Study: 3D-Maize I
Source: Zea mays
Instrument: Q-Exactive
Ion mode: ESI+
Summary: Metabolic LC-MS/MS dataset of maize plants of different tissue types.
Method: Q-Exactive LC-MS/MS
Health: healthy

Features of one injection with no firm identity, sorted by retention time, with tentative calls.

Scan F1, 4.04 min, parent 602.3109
peak 81.0708 I=8 [C6H9+]; peak 95.0864 I=7 [C7H11+]; peak 170.0997 I=34 [C9H16NS+]; peak 179.0513 I=14 [C8H9N3S+•]; peak 272.1192 I=29 [C18H14N3+]; peak 277.2173 I=18 [C18H29O2+]; peak 352.2308 I=18 [C20H34NO2S+]; peak 455.2574 I=100; peak 456.2593 I=31; peak 457.2681 I=12
Interpretation: Ion formula probably C28H48N3O9S+. This spectrum alone may not be enough to confirm it. Estimated probability 0.51.

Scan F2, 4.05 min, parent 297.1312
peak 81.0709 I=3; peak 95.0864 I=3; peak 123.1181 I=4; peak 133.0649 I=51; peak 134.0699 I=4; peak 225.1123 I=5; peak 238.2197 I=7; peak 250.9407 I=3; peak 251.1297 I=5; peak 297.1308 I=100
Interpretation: Fragments with one fitting formula: 123.1181 C9H15+, 95.0864 C7H11+, 81.0709 C6H9+. No confident formula. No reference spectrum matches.

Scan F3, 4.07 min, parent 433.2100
peak 83.0506 I=8; peak 111.0457 I=18; peak 113.0612 I=5; peak 129.0563 I=5; peak 155.0703 I=100 [C8H11O3+]; peak 156.0743 I=10; peak 173.0809 I=25 [C8H13O4+]; peak 217.1071 I=16 [C10H17O5+]; peak 389.1801 I=9 [C18H29O9+]; peak 433.2079 I=37 [C20H33O10+ precursor]
Interpretation: [M+H]+ of C20H32O10; best candidate, uncertain: 1,4,7,14,17,20-hexaoxacyclohexacosane-8,13,21,26-tetrone, O=C1CCCCC(=O)OCCOCCOC(=O)CCCCC(=O)OCCOCCO1. Class: Carboxylic acids and derivatives. Estimated probability 0.66.
Structure candidates for C20H32O10 [M+H]+, most likely first: 1,4,7,14,17,20-hexaoxacyclohexacosane-8,13,21,26-tetrone, O=C1CCCCC(=O)OCCOCCOC(=O)CCCCC(=O)OCCOCCO1 (66%); not listed (34%)

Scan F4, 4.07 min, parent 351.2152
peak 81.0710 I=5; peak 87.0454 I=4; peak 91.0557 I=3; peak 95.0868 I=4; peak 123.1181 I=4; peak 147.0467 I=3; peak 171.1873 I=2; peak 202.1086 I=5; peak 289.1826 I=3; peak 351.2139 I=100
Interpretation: Ion formula probably C18H32NaO5+. This ion alone may not settle the call.

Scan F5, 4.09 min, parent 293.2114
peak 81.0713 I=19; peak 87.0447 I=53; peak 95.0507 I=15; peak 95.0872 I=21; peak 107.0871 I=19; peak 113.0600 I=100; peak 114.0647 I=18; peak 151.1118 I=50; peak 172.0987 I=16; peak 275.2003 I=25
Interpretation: Ranked ion formulas (unconfirmed): C18H29O3+, score 0.93. Assuming C18H29O3+: assigned ions: 275.2003 C18H27O2+, 151.1118 C10H15O+, 113.0600 C6H9O2+, 87.0447 C4H7O2+. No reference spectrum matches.

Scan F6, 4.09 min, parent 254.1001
peak 87.0446 I=55 [C4H7O2+]; peak 101.0603 I=8 [C5H9O2+]; peak 172.0968 I=100 [C8H14NO3+]; peak 173.1006 I=13; peak 186.1128 I=12 [C9H16NO3+]; peak 194.0819 I=6 [C10H12NO3+]; peak 209.1577 I=4; peak 232.9313 I=4; peak 237.1524 I=4; peak 254.0995 I=14 [C10H17NNaO5+ precursor]
Interpretation: [M+Na]+ of C10H17NO5; best candidate, uncertain: 2-[acetyl(2-acetyloxyethyl)amino]ethyl acetate, CC(=O)OCCN(CCOC(C)=O)C(C)=O. Class: Carboxylic acids and derivatives. Estimated probability 0.63.
Structure candidates for C10H17NO5 [M+Na]+, most likely first: 2-[acetyl(2-acetyloxyethyl)amino]ethyl acetate, CC(=O)OCCN(CCOC(C)=O)C(C)=O (63%); not listed (37%)

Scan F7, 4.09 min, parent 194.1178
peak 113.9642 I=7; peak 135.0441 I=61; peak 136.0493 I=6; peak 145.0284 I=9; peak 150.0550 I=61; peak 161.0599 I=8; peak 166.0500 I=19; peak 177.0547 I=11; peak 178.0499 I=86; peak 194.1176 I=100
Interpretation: Ion formula probably C11H16NO2+. Possibly formed in the source.

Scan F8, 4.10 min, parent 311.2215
peak 81.0713 I=24; peak 95.0862 I=38 [C7H11+]; peak 99.0809 I=31 [C6H11O+]; peak 107.0871 I=27; peak 109.1028 I=44; peak 139.1119 I=40 [C9H15O+]; peak 252.2367 I=27; peak 275.2005 I=33 [C18H27O2+]; peak 293.2110 I=100 [C18H29O3+]; peak 294.2200 I=25 [C18H30O3+•]
Interpretation: Ion formula C18H31O4+; adduct and structure open. A better scan would help confirm this. Estimated probability 0.98.

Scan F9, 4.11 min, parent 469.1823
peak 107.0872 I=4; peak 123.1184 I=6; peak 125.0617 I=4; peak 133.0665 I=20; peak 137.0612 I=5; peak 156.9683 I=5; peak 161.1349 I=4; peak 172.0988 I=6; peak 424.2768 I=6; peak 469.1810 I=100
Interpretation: Fragments with one fitting formula: 137.0612 C8H9O2+. No confident formula. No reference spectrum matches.

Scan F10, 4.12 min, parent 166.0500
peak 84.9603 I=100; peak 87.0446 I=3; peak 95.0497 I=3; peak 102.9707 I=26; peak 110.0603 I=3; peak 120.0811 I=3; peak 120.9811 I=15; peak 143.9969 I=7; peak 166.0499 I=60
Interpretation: Probably not a sample metabolite as such: calcium adduct ion, CaC2H12N3O3+. Estimated probability 0.59.

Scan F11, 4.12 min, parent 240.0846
peak 81.0712 I=5; peak 87.0447 I=64 [C4H7O2+]; peak 95.0868 I=5 [C7H11+]; peak 113.0614 I=7; peak 135.1186 I=5; peak 158.0813 I=26 [C7H12NO3+]; peak 172.0968 I=100 [C8H14NO3+]; peak 173.1007 I=11; peak 195.1400 I=4; peak 240.0885 I=9
Interpretation: C9H15NNaO5+; most likely C9H15NO5 as [M+Na]+. No structure assigned. Class: Carboxylic acids and derivatives. This ion alone may not settle the call. Estimated probability 0.90.

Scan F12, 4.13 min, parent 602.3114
peak 81.0705 I=7 [C6H9+]; peak 95.0860 I=7 [C7H11+]; peak 224.1103 I=7 [C12H18NOS+]; peak 242.1208 I=28 [C12H20NO2S+]; peak 277.2161 I=8; peak 344.1399 I=19 [C12H26NO8S+]; peak 352.2304 I=17 [C20H34NO2S+]; peak 455.2572 I=100; peak 456.2605 I=32; peak 457.2572 I=7
Interpretation: Ion formula probably C28H48N3O9S+. Class: Carboxylic acids and derivatives. This ion alone may not settle the call. Estimated probability 0.82.

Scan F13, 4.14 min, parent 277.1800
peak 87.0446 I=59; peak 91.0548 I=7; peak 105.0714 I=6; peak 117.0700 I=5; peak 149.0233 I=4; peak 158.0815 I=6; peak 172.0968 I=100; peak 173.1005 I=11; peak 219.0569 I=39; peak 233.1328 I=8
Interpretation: Ion formula probably C17H25O3+. This spectrum alone may not be enough to confirm it. Much of the strong signal is not assigned to this ion.

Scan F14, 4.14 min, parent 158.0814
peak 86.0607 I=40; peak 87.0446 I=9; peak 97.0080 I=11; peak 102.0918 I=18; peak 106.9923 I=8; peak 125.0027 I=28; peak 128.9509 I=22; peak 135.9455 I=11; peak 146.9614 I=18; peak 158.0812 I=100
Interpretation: Ion formula C7H12NO3+; adduct and structure open. This ion alone may not settle the call.

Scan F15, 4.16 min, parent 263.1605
peak 86.0612 I=4; peak 87.0447 I=15 [C4H7O2+]; peak 95.0867 I=4; peak 107.0865 I=4; peak 123.1185 I=3; peak 133.0658 I=6 [C9H9O+]; peak 158.0813 I=100 [C7H12NO3+]; peak 159.0868 I=10; peak 172.0992 I=15 [C11H12N2+•]; peak 245.1581 I=8
Interpretation: Ion formula probably C11H23N2O5+. A better scan would help confirm this. Estimated probability 0.78.

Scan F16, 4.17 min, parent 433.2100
peak 83.0504 I=6 [C5H7O+]; peak 111.0444 I=11 [C6H7O2+]; peak 127.0769 I=5; peak 129.0557 I=4; peak 155.0703 I=100 [C8H11O3+]; peak 156.0758 I=8; peak 173.0810 I=18 [C8H13O4+]; peak 217.1076 I=14 [C10H17O5+]; peak 389.1797 I=7; peak 433.2063 I=30 [C20H33O10+ precursor]
Interpretation: [M+H]+ of C20H32O10; best candidate, uncertain: 1,4,7,14,17,20-hexaoxacyclohexacosane-8,13,21,26-tetrone, O=C1CCCCC(=O)OCCOCCOC(=O)CCCCC(=O)OCCOCCO1. Class: Carboxylic acids and derivatives. Estimated probability 0.67.
Structure candidates for C20H32O10 [M+H]+, most likely first: 1,4,7,14,17,20-hexaoxacyclohexacosane-8,13,21,26-tetrone, O=C1CCCCC(=O)OCCOCCOC(=O)CCCCC(=O)OCCOCCO1 (67%); not listed (33%)

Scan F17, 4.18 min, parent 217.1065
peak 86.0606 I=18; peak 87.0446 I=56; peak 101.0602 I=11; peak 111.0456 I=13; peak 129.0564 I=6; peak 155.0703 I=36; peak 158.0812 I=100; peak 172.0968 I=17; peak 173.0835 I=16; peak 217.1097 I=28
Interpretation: Ion formula probably C9H14N4NaO+. This spectrum alone may not be enough to confirm it.

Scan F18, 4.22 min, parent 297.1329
peak 133.0649 I=100 [C9H9O+]; peak 134.0701 I=12; peak 195.1379 I=10 [C12H19O2+]; peak 255.1367 I=4; peak 255.1635 I=3; peak 297.1309 I=7 [C15H21O6+ precursor]
Interpretation: C15H21O6+; most likely C15H20O6 as [M+H]+. No structure assigned. Estimated probability 0.76.

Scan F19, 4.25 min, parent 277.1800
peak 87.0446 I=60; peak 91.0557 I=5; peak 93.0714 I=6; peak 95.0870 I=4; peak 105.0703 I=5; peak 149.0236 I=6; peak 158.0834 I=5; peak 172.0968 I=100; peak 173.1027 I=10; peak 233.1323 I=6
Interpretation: Ion formula probably C17H25O3+. A better scan would help confirm this. Much of the strong signal is not assigned to this ion.

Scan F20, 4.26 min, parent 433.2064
peak 111.0444 I=14 [C6H7O2+]; peak 127.0768 I=5 [C7H11O2+]; peak 129.0564 I=5; peak 155.0702 I=100 [C8H11O3+]; peak 156.0761 I=11; peak 173.0808 I=21 [C8H13O4+]; peak 217.1068 I=18 [C10H17O5+]; peak 365.2834 I=4; peak 389.1824 I=9 [C18H29O9+]; peak 433.2068 I=36 [C20H33O10+ precursor]
Interpretation: [M+H]+ of C20H32O10; best candidate, uncertain: 1,4,7,14,17,20-hexaoxacyclohexacosane-8,13,21,26-tetrone, O=C1CCCCC(=O)OCCOCCOC(=O)CCCCC(=O)OCCOCCO1. Class: Carboxylic acids and derivatives. Estimated probability 0.66.
Structure candidates for C20H32O10 [M+H]+, most likely first: 1,4,7,14,17,20-hexaoxacyclohexacosane-8,13,21,26-tetrone, O=C1CCCCC(=O)OCCOCCOC(=O)CCCCC(=O)OCCOCCO1 (66%); not listed (34%)

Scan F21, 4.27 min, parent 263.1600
peak 87.0455 I=13; peak 133.0651 I=15 [C9H9O+]; peak 158.0812 I=100 [C7H12NO3+]; peak 159.0849 I=13; peak 172.0993 I=22 [C11H12N2+•]; peak 263.1629 I=15 [C11H23N2O5+ precursor]
Interpretation: Ion formula probably C11H23N2O5+. A better scan would help confirm this. Estimated probability 0.77.

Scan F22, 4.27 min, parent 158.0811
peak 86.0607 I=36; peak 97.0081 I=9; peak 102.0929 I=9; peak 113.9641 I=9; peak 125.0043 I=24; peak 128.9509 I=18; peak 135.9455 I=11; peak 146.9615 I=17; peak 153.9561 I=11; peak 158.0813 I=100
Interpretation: Ion formula C7H12NO3+; adduct and structure open. This ion alone may not settle the call.

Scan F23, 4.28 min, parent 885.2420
peak 109.0298 I=5 [C6H5O2+]; peak 145.0303 I=19; peak 169.0509 I=4 [C8H9O4+]; peak 177.0547 I=52 [C10H9O3+]; peak 178.0598 I=5; peak 199.0363 I=18 [C10H8NaO3+]; peak 343.0789 I=79 [C16H16NaO7+]; peak 344.0879 I=17 [C16H17NaO7+•]; peak 597.1671 I=14; peak 885.2419 I=100 [C40H46NaO21+ precursor]
Interpretation: [M+Na]+ of C40H46O21; a weak lead is COc1cc(C=CC(=O)OCC2OC(COC(C)=O)(OC3OC(COC(C)=O)C(O)C(OC(C)=O)C3OC(C)=O)C(OC(=O)C=Cc3ccc(O)c(OC)c3)C2O)ccc1O or something close to it. Class: Carboxylic acids and derivatives. Estimated probability 0.53.
Structure candidates for C40H46O21 [M+Na]+, most likely first: COc1cc(C=CC(=O)OCC2OC(COC(C)=O)(OC3OC(COC(C)=O)C(OC(C)=O)C(O)C3OC(C)=O)C(OC(=O)C=Cc3ccc(O)c(OC)c3)C2O)ccc1O (30%); COc1cc(C=CC(=O)OCC2OC(COC(C)=O)(OC3OC(COC(C)=O)C(O)C(OC(C)=O)C3OC(C)=O)C(OC(=O)C=Cc3ccc(O)c(OC)c3)C2O)ccc1O (19%); COc1cc(C=CC(=O)OCC2OC(COC(C)=O)(OC3OC(COC(C)=O)C(OC(C)=O)C(OC(C)=O)C3O)C(OC(=O)C=Cc3ccc(O)c(OC)c3)C2O)ccc1O (12%); COc1cc(C=CC(=O)OCC2OC(CO)(OC3OC(COC(C)=O)C(OC(C)=O)C(OC(C)=O)C3OC(C)=O)C(OC(=O)C=Cc3ccc(O)c(OC)c3)C2O)ccc1O (6%); not listed (33%)

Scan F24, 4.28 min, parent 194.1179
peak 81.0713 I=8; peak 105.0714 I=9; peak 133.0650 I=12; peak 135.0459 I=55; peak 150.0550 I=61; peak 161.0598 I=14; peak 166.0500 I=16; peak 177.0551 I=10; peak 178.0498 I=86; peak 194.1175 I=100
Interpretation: Ion formula C11H16NO2+; adduct and structure open. A better scan would help confirm this.

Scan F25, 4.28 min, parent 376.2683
peak 81.0705 I=27 [C6H9+]; peak 95.0870 I=16; peak 97.1027 I=19; peak 99.0819 I=18; peak 125.0979 I=26; peak 165.1297 I=19; peak 189.1127 I=25 [C9H17O4+]; peak 277.2160 I=100 [C18H29O2+]; peak 278.2193 I=37; peak 295.2270 I=51 [C18H31O3+]
Interpretation: C19H38NO6+; most likely C19H34O6 as [M+NH4]+. No structure assigned. A better scan would help confirm this. Estimated probability 0.74.

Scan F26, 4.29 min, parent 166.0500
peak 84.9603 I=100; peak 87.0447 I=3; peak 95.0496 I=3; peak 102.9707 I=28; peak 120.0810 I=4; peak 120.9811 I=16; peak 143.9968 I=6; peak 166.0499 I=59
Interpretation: Probably not a sample metabolite as such: calcium adduct ion, CaC2H12N3O3+. Estimated probability 0.59.

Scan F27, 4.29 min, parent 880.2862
peak 109.0288 I=23 [C6H5O2+]; peak 127.0391 I=14 [C6H7O3+]; peak 145.0285 I=14 [C9H5O2+]; peak 169.0498 I=17 [C8H9O4+]; peak 177.0546 I=100 [C10H9O3+]; peak 178.0608 I=10; peak 303.0857 I=5; peak 345.0975 I=8 [C18H17O7+]
Interpretation: [M+NH4]+ of C40H46O21; a weak lead is COc1cc(C=CC(=O)OCC2OC(COC(C)=O)(OC3OC(COC(C)=O)C(O)C(OC(C)=O)C3OC(C)=O)C(OC(=O)C=Cc3ccc(O)c(OC)c3)C2O)ccc1O or something close to it. Class: Carboxylic acids and derivatives. Estimated probability 0.53.
Structure candidates for C40H46O21 [M+NH4]+, most likely first: COc1cc(C=CC(=O)OCC2OC(COC(C)=O)(OC3OC(COC(C)=O)C(OC(C)=O)C(O)C3OC(C)=O)C(OC(=O)C=Cc3ccc(O)c(OC)c3)C2O)ccc1O (30%); COc1cc(C=CC(=O)OCC2OC(COC(C)=O)(OC3OC(COC(C)=O)C(O)C(OC(C)=O)C3OC(C)=O)C(OC(=O)C=Cc3ccc(O)c(OC)c3)C2O)ccc1O (19%); COc1cc(C=CC(=O)OCC2OC(COC(C)=O)(OC3OC(COC(C)=O)C(OC(C)=O)C(OC(C)=O)C3O)C(OC(=O)C=Cc3ccc(O)c(OC)c3)C2O)ccc1O (9%); not listed (42%)

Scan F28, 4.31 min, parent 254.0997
peak 87.0446 I=56 [C4H7O2+]; peak 95.0871 I=5; peak 101.0601 I=8 [C5H9O2+]; peak 172.0968 I=100 [C8H14NO3+]; peak 173.1006 I=9; peak 186.1154 I=10; peak 194.0820 I=6 [C10H12NO3+]; peak 195.1378 I=9; peak 232.9320 I=5; peak 254.0996 I=15 [C10H17NNaO5+ precursor]
Interpretation: [M+Na]+ of C10H17NO5; best candidate, uncertain: 2-[acetyl(2-acetyloxyethyl)amino]ethyl acetate, CC(=O)OCCN(CCOC(C)=O)C(C)=O. Class: Carboxylic acids and derivatives. Estimated probability 0.63.
Structure candidates for C10H17NO5 [M+Na]+, most likely first: 2-[acetyl(2-acetyloxyethyl)amino]ethyl acetate, CC(=O)OCCN(CCOC(C)=O)C(C)=O (63%); not listed (37%)

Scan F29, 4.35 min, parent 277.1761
peak 87.0446 I=53 [C4H7O2+]; peak 149.0234 I=5 [C8H5O3+]; peak 158.0813 I=6 [C7H12NO3+]; peak 172.0763 I=4; peak 172.0968 I=100 [C8H14NO3+]; peak 173.1006 I=9; peak 233.1336 I=4
Interpretation: Ion formula probably C12H25N2O5+. Estimated probability 0.90.

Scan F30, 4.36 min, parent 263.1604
peak 81.0712 I=3; peak 86.0614 I=7 [C4H8NO+]; peak 87.0456 I=16; peak 133.0658 I=4; peak 158.0813 I=100 [C7H12NO3+]; peak 159.0866 I=10; peak 172.0974 I=21 [C8H14NO3+]; peak 189.0925 I=3; peak 218.1060 I=3; peak 221.1192 I=6
Interpretation: Ion formula probably C11H23N2O5+. A better scan would help confirm this. Estimated probability 0.78.

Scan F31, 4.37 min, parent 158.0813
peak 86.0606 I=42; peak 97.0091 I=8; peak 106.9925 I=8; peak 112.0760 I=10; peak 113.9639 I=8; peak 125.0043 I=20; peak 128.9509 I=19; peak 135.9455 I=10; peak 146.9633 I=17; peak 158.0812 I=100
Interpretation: Ion formula C7H12NO3+; adduct and structure open. This ion alone may not settle the call.

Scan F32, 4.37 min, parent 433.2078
peak 83.0497 I=8 [C5H7O+]; peak 111.0444 I=14 [C6H7O2+]; peak 121.0669 I=5; peak 129.0563 I=6; peak 155.0703 I=100 [C8H11O3+]; peak 156.0740 I=10; peak 173.0809 I=25 [C8H13O4+]; peak 217.1072 I=16 [C10H17O5+]; peak 389.1881 I=7; peak 433.2065 I=34 [C20H33O10+ precursor]
Interpretation: [M+H]+ of C20H32O10; best candidate, uncertain: 1,4,7,14,17,20-hexaoxacyclohexacosane-8,13,21,26-tetrone, O=C1CCCCC(=O)OCCOCCOC(=O)CCCCC(=O)OCCOCCO1. Class: Carboxylic acids and derivatives. Estimated probability 0.66.
Structure candidates for C20H32O10 [M+H]+, most likely first: 1,4,7,14,17,20-hexaoxacyclohexacosane-8,13,21,26-tetrone, O=C1CCCCC(=O)OCCOCCOC(=O)CCCCC(=O)OCCOCCO1 (66%); not listed (34%)

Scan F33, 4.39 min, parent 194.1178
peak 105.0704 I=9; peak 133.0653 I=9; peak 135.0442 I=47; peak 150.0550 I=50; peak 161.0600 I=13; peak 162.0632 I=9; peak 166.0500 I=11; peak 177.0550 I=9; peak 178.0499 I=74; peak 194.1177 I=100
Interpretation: Ion formula C11H16NO2+; adduct and structure open.

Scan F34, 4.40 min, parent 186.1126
peak 84.9611 I=8; peak 86.0608 I=9 [C4H8NO+]; peak 87.0446 I=58 [C4H7O2+]; peak 88.0230 I=25; peak 101.0602 I=100 [C5H9O2+]; peak 123.9473 I=6; peak 128.9527 I=6; peak 163.9427 I=8; peak 181.9533 I=6; peak 186.1127 I=42 [C9H16NO3+ precursor]
Interpretation: Ion formula probably C9H16NO3+. Estimated probability 0.78.
